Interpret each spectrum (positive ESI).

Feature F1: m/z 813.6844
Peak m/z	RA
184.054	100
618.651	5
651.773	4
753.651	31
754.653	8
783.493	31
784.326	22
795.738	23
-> Ion formula probably C47H94N2O6P+. A better scan would help confirm this. Some main peaks are unassigned, so the spectrum may be mixed. It comes off at 23.7 min.

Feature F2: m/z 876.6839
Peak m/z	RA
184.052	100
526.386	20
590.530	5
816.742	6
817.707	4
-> Likely the lipid PC O-44:6 (C52H94NO7P, [M+H]+). A better scan would help confirm this. It comes off at 23.8 min.

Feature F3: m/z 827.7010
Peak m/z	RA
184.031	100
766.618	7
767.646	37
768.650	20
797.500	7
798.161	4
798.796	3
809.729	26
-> A weak lead: SM 43:2;O2, C48H95N2O6P, [M+H]+. A better scan would help confirm this. It comes off at 23.8 min.

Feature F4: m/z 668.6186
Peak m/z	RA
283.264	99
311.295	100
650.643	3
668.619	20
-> Ion formula probably C41H82NO5+. It comes off at 23.9 min.

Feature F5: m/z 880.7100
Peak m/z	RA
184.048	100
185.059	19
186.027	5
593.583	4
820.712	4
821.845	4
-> Ion formula probably C52H99NO7P+. A better scan would help confirm this. It comes off at 23.9 min.

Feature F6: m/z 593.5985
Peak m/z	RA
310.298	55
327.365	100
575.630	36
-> Ion formula probably C38H77N2O2+. A better scan would help confirm this. Some main peaks are unassigned, so the spectrum may be mixed. It comes off at 23.9 min.

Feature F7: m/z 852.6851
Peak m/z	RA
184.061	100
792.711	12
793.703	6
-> Likely the lipid PC O-42:4 (C50H94NO7P, [M+H]+). A better scan would help confirm this. It comes off at 24.0 min.

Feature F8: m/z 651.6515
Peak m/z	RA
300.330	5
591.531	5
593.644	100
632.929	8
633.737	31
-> Likely inorganic or metal-containing ion. A better scan would help confirm this. It comes off at 24.0 min.

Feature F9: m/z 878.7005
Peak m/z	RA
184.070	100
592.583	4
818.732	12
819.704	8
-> Ion formula probably C52H97NO7P+. It comes off at 24.0 min.

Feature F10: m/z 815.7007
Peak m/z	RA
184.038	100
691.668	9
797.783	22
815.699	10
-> Ion formula probably C47H96N2O6P+. It comes off at 24.0 min.

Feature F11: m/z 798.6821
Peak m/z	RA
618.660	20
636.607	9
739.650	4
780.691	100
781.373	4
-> Ion formula probably C47H92NO8+. A better scan would help confirm this. Some main peaks are unassigned, so the spectrum may be mixed. It comes off at 24.0 min.

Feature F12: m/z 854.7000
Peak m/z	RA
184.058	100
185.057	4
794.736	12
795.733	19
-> Ion formula probably C50H97NO7P+. A better scan would help confirm this. It comes off at 24.0 min.

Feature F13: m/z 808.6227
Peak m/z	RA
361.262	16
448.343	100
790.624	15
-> The ion is C47H87NO7P+. Class: Glycerophospholipids. A better scan would help confirm this. It comes off at 24.1 min.

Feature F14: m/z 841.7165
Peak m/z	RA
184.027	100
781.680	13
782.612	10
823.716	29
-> The ion is C49H98N2O6P+. A better scan would help confirm this. It comes off at 24.1 min.

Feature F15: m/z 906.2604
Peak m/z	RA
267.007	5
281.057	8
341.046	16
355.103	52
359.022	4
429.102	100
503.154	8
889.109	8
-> Likely siloxane background ion. A better scan would help confirm this. It comes off at 24.2 min.

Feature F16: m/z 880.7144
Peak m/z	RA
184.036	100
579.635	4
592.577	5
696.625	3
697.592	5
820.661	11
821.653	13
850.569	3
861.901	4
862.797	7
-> Ion formula probably C52H99NO7P+. A better scan would help confirm this. It comes off at 24.3 min.

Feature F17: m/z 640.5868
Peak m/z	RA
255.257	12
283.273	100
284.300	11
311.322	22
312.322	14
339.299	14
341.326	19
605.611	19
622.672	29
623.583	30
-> Ion formula probably C39H78NO5+. A better scan would help confirm this. It comes off at 24.3 min.

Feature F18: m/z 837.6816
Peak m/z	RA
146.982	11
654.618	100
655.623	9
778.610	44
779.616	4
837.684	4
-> Likely the lipid SM 42:1;O2 (C47H95N2O6P, [M+Na]+). It comes off at 24.3 min.

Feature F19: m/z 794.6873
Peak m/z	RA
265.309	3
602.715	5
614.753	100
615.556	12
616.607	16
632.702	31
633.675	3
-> The ion is C48H92NO7+. A better scan would help confirm this. Some main peaks are unassigned, so the spectrum may be mixed. It comes off at 24.4 min.

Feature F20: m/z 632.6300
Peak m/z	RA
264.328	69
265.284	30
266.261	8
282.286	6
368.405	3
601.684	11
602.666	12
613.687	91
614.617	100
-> Likely inorganic or metal-containing ion. A better scan would help confirm this. It comes off at 24.5 min.

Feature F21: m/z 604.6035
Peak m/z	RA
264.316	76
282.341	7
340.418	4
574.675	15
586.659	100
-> Likely inorganic or metal-containing ion. It comes off at 24.5 min.

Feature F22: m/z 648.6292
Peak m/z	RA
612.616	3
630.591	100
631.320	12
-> Ion formula probably C42H82NO3+. A better scan would help confirm this. It comes off at 24.5 min.

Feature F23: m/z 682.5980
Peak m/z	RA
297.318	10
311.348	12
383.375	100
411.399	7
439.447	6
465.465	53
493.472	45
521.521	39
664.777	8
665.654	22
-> The ion is C41H80NO6+. Class: Glycerolipids. A better scan would help confirm this. It comes off at 24.6 min.

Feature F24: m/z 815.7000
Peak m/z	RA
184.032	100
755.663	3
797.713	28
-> Likely the lipid SM 42:1;O2 (C47H95N2O6P, [M+H]+). It comes off at 24.6 min.

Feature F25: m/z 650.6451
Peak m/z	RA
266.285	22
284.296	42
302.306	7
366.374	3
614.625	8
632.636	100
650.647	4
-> A weak lead: Cer 42:1;O2, C42H83NO3, [M+H]+. It comes off at 24.8 min.

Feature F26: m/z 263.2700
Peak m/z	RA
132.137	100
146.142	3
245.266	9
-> Ion formula probably C14H35N2O2+. A better scan would help confirm this. It comes off at 24.8 min.

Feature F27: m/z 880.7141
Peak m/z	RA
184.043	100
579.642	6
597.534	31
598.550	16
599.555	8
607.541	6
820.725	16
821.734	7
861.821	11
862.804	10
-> A weak lead: PC O-44:4, C52H98NO7P, [M+H]+. A better scan would help confirm this. It comes off at 24.9 min.

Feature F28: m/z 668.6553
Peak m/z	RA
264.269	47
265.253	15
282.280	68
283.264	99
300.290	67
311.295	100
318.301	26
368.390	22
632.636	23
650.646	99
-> Likely the lipid Cer 42:0;O3 (C42H85NO4, [M+H]+). It comes off at 24.9 min.

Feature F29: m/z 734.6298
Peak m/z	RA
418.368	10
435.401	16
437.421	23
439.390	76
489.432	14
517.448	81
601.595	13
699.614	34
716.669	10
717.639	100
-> Ion formula probably C45H84NO6+. A better scan would help confirm this. It comes off at 24.9 min.

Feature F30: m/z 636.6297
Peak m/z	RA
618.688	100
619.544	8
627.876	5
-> The ion is C41H82NO3+. A better scan would help confirm this. Some main peaks are unassigned, so the spectrum may be mixed. It comes off at 24.9 min.

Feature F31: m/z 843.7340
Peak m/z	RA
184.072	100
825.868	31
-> Ion formula probably C49H100N2O6P+. It comes off at 25.1 min.

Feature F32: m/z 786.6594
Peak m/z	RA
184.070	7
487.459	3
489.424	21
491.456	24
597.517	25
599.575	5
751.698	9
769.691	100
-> The ion is C49H88NO6+. A better scan would help confirm this. Some main peaks are unassigned, so the spectrum may be mixed. It comes off at 25.1 min.

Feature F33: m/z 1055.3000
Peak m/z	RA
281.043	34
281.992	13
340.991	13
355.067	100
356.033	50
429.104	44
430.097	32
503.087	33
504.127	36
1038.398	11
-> Likely siloxane background ion. A better scan would help confirm this. It comes off at 25.1 min.

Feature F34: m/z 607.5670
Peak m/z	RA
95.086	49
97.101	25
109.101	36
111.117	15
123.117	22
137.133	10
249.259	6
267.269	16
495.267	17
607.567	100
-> The ion is C39H75O4+. Class: Glycerolipids. It comes off at 25.2 min.

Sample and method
Instrument: LTQ Velos ETD
Study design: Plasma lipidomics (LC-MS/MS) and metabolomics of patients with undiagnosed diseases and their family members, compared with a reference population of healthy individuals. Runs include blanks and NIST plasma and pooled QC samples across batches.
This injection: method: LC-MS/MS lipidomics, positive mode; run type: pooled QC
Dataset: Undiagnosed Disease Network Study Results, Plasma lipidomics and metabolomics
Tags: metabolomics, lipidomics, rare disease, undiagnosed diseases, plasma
